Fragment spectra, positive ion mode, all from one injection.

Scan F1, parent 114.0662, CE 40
52.7895 = 11, 86.0713 = 150 [C3H8N3+ (loss of CO)], 97.3664 = 12, 99.7981 = 11, 114.0663 = 1000 [precursor]
ID: Ion C4H8N3O+, likely [M+H]+ of C4H7N3O; structure open. A better scan would help confirm this. Estimated probability 0.78. Observed at 0.4 min.
Candidates for C4H7N3O [M+H]+, with the chance of each: Creatinine, CN1CC(=O)NC1=N (27%); none of these (73%)

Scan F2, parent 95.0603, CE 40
54.0342 = 1000 [C3H4N+ (loss of C2H3N)], 88.8704 = 71, 95.0605 = 600 [precursor]
ID: The ion is C5H7N2+. A better scan would help confirm this. Estimated probability 0.98. Observed at 0.4 min.

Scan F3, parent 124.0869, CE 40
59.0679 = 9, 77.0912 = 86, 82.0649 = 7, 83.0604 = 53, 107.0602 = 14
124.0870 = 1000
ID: The ion is C6H10N3+. Observed at 0.4 min.

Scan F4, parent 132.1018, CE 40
69.0700 = 87 [C5H9+ (loss of CH5NO2)], 77.9124 = 10, 86.0964 = 1000 [C5H12N+ (loss of CH2O2)], 132.1024 = 14 [precursor]
ID: Ion C6H14NO2+, likely [M+H]+ of C6H13NO2; structure open. Class: Carboxylic acids and derivatives. Estimated probability 0.84. Observed at 0.5 min.
Candidates for C6H13NO2 [M+H]+, with the chance of each: Leucine, CC(C)CC(N)C(=O)O (34%); Isoleucine, CCC(C)C(N)C(=O)O (7%); Norleucine, CCCCC(N)C(=O)O (3%); none of these (56%)

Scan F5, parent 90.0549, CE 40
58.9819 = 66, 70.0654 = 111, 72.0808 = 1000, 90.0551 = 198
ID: The ion is C3H8NO2+. Much of the strong signal is not assigned to this ion. Observed at 0.5 min.

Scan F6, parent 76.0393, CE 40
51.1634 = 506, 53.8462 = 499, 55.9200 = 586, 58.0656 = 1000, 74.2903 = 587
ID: The ion is C2H6NO2+. A better scan would help confirm this. Much of the strong signal is not assigned to this ion. Observed at 0.5 min.

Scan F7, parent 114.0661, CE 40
72.0444 = 15 [C3H6NO+ (loss of CH2N2)], 86.0713 = 144 [C3H8N3+ (loss of CO)], 114.0662 = 1000 [precursor]
ID: Likely Creatinine, CN1CC(=O)NC1=N (C4H7N3O, [M+H]+). Estimated probability 0.71. Observed at 0.6 min.
Candidates, with the chance of each: Creatinine, CN1CC(=O)NC1=N as [M+H]+ (71%); Creatine, CN(CC(=O)O)C(=N)N as [M+H-H2O]+ (5%); none of these (24%)

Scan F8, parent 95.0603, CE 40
54.0342 = 1000 [C3H4N+ (loss of C2H3N)], 57.7096 = 58, 72.1940 = 55, 95.0604 = 450 [precursor]
ID: The ion is C5H7N2+. A better scan would help confirm this. Estimated probability 0.97. Observed at 0.6 min.

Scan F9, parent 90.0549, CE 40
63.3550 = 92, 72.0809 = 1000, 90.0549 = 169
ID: The ion is C3H8NO2+. A better scan would help confirm this. Much of the strong signal is not assigned to this ion. Observed at 0.7 min.

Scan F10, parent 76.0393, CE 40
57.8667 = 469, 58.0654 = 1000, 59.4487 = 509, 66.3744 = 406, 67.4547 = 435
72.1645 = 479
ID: The ion is C2H6NO2+. A better scan would help confirm this. Much of the strong signal is not assigned to this ion. Observed at 0.7 min.

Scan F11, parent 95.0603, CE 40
54.0342 = 1000 [C3H4N+ (loss of C2H3N)], 56.6052 = 52, 76.8893 = 57, 78.4032 = 55, 81.3856 = 55
95.0604 = 402 [precursor]
ID: The ion is C5H7N2+. A better scan would help confirm this. Estimated probability 0.96. Observed at 0.8 min.

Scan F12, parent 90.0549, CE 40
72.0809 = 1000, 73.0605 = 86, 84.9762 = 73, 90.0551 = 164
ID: Ion formula probably C3H8NO2+. Much of the strong signal is not assigned to this ion. Observed at 0.9 min.

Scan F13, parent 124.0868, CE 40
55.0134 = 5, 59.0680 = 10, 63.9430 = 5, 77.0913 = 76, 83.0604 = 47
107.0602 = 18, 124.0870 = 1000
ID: The ion is C6H10N3+. Observed at 1.0 min.

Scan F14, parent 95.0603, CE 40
54.0342 = 1000 [C3H4N+ (loss of C2H3N)], 69.3239 = 57, 72.8833 = 52, 95.0603 = 568 [precursor]
ID: The ion is C5H7N2+. Estimated probability 0.98. Observed at 1.0 min.

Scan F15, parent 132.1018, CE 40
69.0699 = 61 [C5H9+ (loss of CH5NO2)], 86.0964 = 1000 [C5H12N+ (loss of CH2O2)], 132.1016 = 22 [precursor]
ID: Tentatively Isoleucine, CCC(C)C(N)C(=O)O or a related isomer (C6H13NO2, [M+H]+). Class: Carboxylic acids and derivatives. Estimated probability 0.53. Observed at 1.1 min.
Candidates for C6H13NO2 [M+H]+, with the chance of each: Isoleucine, CCC(C)C(N)C(=O)O (32%); Leucine, CC(C)CC(N)C(=O)O (9%); Norleucine, CCCCC(N)C(=O)O (3%); none of these (56%)

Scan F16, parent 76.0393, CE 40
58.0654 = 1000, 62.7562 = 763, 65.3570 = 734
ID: Ion formula probably C2H6NO2+. A better scan would help confirm this. Much of the strong signal is not assigned to this ion. Observed at 1.1 min.

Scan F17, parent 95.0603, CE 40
54.0342 = 1000 [C3H4N+ (loss of C2H3N)], 60.3250 = 56, 80.1920 = 56, 95.0604 = 416 [precursor]
ID: The ion is C5H7N2+. A better scan would help confirm this. Estimated probability 0.98. Observed at 1.2 min.

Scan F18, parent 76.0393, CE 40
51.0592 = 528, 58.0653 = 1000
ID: Ion formula probably C2H6NO2+. A better scan would help confirm this. Much of the strong signal is not assigned to this ion. Observed at 1.3 min.

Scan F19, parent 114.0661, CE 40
68.0496 = 10, 72.0445 = 13 [C3H6NO+ (loss of CH2N2)], 86.0712 = 136 [C3H8N3+ (loss of CO)], 104.0820 = 15, 114.0662 = 1000 [precursor]
ID: Likely Creatinine, CN1CC(=O)NC1=N (C4H7N3O, [M+H]+). Estimated probability 0.71. Observed at 1.4 min.
Candidates, with the chance of each: Creatinine, CN1CC(=O)NC1=N as [M+H]+ (71%); Creatine, CN(CC(=O)O)C(=N)N as [M+H-H2O]+ (5%); none of these (24%)

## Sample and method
Organism or sample type: Mus musculus
Acquired on: Thermo Q Exactive Orbitrap
Material: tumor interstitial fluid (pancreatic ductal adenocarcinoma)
Time: 2 hours after treatment
Dose: 100 mg/kg
Treatment: arginase inhibitor CB-1158
Sample: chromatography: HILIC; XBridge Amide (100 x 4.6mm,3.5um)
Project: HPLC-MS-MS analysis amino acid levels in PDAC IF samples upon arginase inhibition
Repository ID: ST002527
